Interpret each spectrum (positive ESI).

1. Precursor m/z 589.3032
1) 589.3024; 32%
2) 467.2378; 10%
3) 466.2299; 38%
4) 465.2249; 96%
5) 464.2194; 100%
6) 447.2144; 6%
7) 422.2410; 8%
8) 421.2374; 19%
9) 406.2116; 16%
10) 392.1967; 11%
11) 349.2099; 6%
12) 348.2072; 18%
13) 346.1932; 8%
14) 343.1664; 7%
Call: Ion C33H41N4O6+, likely [M+H]+ of C33H40N4O6; structure open. (p = 0.87). Retention 4.6 min.
Ranked candidates for C33H40N4O6 [M+H]+: CC=C1C(=CC2=NC(=Cc3[nH]c(CC4NC(=O)C(CC)=C4C)c(C)c3CCC(=O)O)C(CCC(=O)O)=C2C)NC(=O)C1C (in silico), p=0.13; none of these, p=0.87
Assigned peaks: 589.3024 = C33H41N4O6+ (precursor); 467.2378 = C30H31N2O3+; 465.2249 = C26H31N3O5+•; 464.2194 = C26H30N3O5+; 392.1967 = C23H26N3O3+; 348.2072 = C22H26N3O+; 346.1932 = C22H24N3O+; 343.1664 = C19H23N2O4+

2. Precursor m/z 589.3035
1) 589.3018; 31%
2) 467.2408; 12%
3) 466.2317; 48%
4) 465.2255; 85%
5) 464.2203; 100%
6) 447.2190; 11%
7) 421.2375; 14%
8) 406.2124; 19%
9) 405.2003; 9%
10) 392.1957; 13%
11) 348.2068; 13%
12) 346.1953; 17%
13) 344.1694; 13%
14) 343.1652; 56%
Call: Ion C33H41N4O6+, likely [M+H]+ of C33H40N4O6; structure open. (p = 0.85). Retention 4.8 min.
Ranked candidates for C33H40N4O6 [M+H]+: CC=C1C(=CC2=NC(=Cc3[nH]c(CC4NC(=O)C(CC)=C4C)c(C)c3CCC(=O)O)C(CCC(=O)O)=C2C)NC(=O)C1C (in silico), p=0.13; none of these, p=0.87
Assigned peaks: 589.3018 = C33H41N4O6+ (precursor); 467.2408 = C26H33N3O5+•; 465.2255 = C28H33O6+; 447.2190 = C28H31O5+; 406.2124 = C24H28N3O3+; 348.2068 = C22H26N3O+; 346.1953 = C22H24N3O+; 343.1652 = C19H23N2O4+

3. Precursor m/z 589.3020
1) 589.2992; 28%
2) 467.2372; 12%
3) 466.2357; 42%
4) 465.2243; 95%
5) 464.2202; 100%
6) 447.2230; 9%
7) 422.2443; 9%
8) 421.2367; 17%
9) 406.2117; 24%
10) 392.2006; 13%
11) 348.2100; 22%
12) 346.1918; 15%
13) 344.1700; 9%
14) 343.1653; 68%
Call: Ion C33H41N4O6+, likely [M+H]+ of C33H40N4O6; structure open. (p = 0.85). Retention 4.8 min.
Ranked candidates for C33H40N4O6 [M+H]+: CC=C1C(=CC2=NC(=Cc3[nH]c(CC4NC(=O)C(CC)=C4C)c(C)c3CCC(=O)O)C(CCC(=O)O)=C2C)NC(=O)C1C (in silico), p=0.13; none of these, p=0.87
Assigned peaks: 589.2992 = C33H41N4O6+ (precursor); 466.2357 = C26H32N3O5+; 465.2243 = C26H31N3O5+•; 464.2202 = C26H30N3O5+; 447.2230 = C22H31N4O6+; 422.2443 = C25H32N3O3+; 348.2100 = C22H26N3O+; 346.1918 = C22H24N3O+; 343.1653 = C19H23N2O4+

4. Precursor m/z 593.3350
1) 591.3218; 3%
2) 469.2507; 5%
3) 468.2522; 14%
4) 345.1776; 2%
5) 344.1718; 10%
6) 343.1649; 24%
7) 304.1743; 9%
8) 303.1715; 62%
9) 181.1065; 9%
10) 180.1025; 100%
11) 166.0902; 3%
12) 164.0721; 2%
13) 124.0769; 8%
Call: Tentatively Urobilinogen, CCC1=C(C)C(Cc2[nH]c(Cc3[nH]c(CC4NC(=O)C(C)=C4CC)c(C)c3CCC(=O)O)c(CCC(=O)O)c2C)NC1=O (C33H44N4O6, [M+H]+). (p = 0.65). Retention 5.3 min.
Ranked candidates for C33H44N4O6 [M+H]+: Urobilinogen, CCC1=C(C)C(Cc2[nH]c(Cc3[nH]c(CC4NC(=O)C(C)=C4CC)c(C)c3CCC(=O)O)c(CCC(=O)O)c2C)NC1=O, p=0.65; CCC1=C(C)C(Cc2[nH]c(Cc3[nH]c(CC4NC(=O)C(CC)=C4C)c(C)c3CCC(=O)O)c(CCC(=O)O)c2C)NC1=O, p=0.06; none of these, p=0.29
Assigned peaks: 469.2507 = C30H33N2O3+; 303.1715 = C17H23N2O3+; 180.1025 = C10H14NO2+; 124.0769 = C7H10NO+

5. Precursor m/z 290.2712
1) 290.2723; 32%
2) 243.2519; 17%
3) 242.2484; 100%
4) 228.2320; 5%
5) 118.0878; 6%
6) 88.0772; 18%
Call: Ion C16H36NO3+, likely [M+H]+ of C16H35NO3; structure open. (p = 0.81). Retention 5.4 min.
Ranked candidates for C16H35NO3 [M+H]+: N,N-bis(2-hydroxyethyl)dodecan-1-amine oxide, CCCCCCCCCCCC[N+]([O-])(CCO)CCO, p=0.46; none of these, p=0.54
Assigned peaks: 290.2723 = C16H36NO3+ (precursor); 242.2484 = C15H32NO+ loss of CH4O2; 228.2320 = C14H30NO+ loss of C2H6O2; 118.0878 = C5H12NO2+; 88.0772 = C4H10NO+

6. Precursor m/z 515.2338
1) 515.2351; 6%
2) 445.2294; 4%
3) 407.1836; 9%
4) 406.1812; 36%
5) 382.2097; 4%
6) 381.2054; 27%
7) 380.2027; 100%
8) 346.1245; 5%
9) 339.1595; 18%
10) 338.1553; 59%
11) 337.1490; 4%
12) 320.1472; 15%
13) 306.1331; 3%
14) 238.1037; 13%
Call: Ion C31H32FN2O4+, likely [M+H]+ of C31H31FN2O4; structure open. (p = 0.84). Retention 5.7 min.
Ranked candidates for C31H31FN2O4 [M+H]+: CC(C)c1c(C(=O)Nc2ccc(O)cc2)c(-c2ccccc2)c(-c2ccc(F)cc2)n1CCCCC(=O)O (in silico), p=0.16; none of these, p=0.84
Assigned peaks: 515.2351 = C31H32FN2O4+ (precursor); 346.1245 = C22H17FNO2+; 320.1472 = C21H19FNO+; 238.1037 = C16H13FN+

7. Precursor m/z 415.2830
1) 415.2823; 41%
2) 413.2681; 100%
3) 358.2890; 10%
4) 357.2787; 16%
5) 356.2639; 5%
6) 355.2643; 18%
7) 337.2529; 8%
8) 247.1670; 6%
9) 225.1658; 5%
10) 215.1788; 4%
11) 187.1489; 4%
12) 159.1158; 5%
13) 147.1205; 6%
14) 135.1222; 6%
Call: Composition C24H40NaO4+; not identified further. Retention 6.0 min.

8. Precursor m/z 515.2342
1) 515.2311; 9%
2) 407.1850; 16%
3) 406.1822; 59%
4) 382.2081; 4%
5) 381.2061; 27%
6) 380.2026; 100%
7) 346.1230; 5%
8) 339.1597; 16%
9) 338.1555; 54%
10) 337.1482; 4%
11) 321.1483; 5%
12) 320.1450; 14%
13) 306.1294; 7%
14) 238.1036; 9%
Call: Ion C31H32FN2O4+, likely [M+H]+ of C31H31FN2O4; structure open. (p = 0.85). Retention 6.4 min.
Ranked candidates for C31H31FN2O4 [M+H]+: CC(C)c1c(C(=O)Nc2ccc(O)cc2)c(-c2ccccc2)c(-c2ccc(F)cc2)n1CCCCC(=O)O (in silico), p=0.16; none of these, p=0.84
Assigned peaks: 515.2311 = C31H32FN2O4+ (precursor); 346.1230 = C22H17FNO2+; 238.1036 = C16H13FN+

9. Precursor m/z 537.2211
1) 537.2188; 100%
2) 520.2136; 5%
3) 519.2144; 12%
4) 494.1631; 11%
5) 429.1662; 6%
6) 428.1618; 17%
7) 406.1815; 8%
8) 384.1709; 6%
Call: Ion C31H31FN2NaO4+, likely [M+Na]+ of C31H31FN2O4; structure open. This ion alone may not settle the call. (p = 0.77). Retention 6.4 min.
Assigned peaks: 537.2188 = C31H31FN2NaO4+ (precursor); 520.2136 = C31H30FN2NaO3+•; 494.1631 = C28H24FN2NaO4+•

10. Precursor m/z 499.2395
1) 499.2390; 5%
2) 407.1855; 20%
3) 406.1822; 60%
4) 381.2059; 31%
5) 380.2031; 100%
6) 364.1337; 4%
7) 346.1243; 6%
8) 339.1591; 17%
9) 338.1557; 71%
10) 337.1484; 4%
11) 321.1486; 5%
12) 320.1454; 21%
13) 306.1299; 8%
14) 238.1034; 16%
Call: Likely CC(C)c1c(C(=O)Nc2ccccc2)c(-c2ccccc2)c(-c2ccc(F)cc2)n1CCCCC(=O)O (C31H31FN2O3, [M+H]+). (p = 0.74). Retention 6.6 min.
Ranked candidates for C31H31FN2O3 [M+H]+: CC(C)c1c(C(=O)Nc2ccccc2)c(-c2ccccc2)c(-c2ccc(F)cc2)n1CCCCC(=O)O, p=0.74; none of these, p=0.26
Assigned peaks: 499.2390 = C31H32FN2O3+ (precursor); 346.1243 = C22H17FNO2+; 238.1034 = C16H13FN+

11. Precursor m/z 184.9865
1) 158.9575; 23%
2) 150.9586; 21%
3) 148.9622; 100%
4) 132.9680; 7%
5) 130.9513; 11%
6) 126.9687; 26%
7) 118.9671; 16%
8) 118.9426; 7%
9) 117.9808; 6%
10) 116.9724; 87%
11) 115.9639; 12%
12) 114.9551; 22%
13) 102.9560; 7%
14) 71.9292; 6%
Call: Likely inorganic or metal-containing ion. (p = 0.80). Retention 12.3 min.

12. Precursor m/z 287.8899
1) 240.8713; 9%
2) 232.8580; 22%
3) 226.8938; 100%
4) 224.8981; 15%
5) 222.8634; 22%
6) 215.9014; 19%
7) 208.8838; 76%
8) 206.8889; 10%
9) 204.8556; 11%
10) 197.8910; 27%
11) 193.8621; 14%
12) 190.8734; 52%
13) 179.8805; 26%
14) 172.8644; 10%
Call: Likely inorganic or metal-containing ion. (p = 0.80). Retention 12.4 min.

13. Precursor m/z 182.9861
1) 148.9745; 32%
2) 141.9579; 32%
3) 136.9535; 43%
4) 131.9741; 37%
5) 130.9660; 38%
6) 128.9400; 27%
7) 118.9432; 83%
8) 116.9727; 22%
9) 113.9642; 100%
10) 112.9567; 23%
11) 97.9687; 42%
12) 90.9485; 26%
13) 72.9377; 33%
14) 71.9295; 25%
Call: Likely inorganic or metal-containing ion. (p = 0.80). Retention 12.4 min.

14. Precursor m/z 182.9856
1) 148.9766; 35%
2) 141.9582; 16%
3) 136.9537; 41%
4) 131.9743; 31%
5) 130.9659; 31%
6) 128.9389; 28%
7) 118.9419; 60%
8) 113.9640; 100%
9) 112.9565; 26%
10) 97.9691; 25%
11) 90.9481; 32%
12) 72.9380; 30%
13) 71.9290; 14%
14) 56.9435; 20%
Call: Likely inorganic or metal-containing ion. (p = 0.80). Retention 12.5 min.

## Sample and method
Organism or sample type: Homo sapiens
MS platform: impact
Material: feces
Treatment: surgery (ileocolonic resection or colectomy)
Clinical group: ulcerative colitis
Title: SEED Grants - IBD Fecal
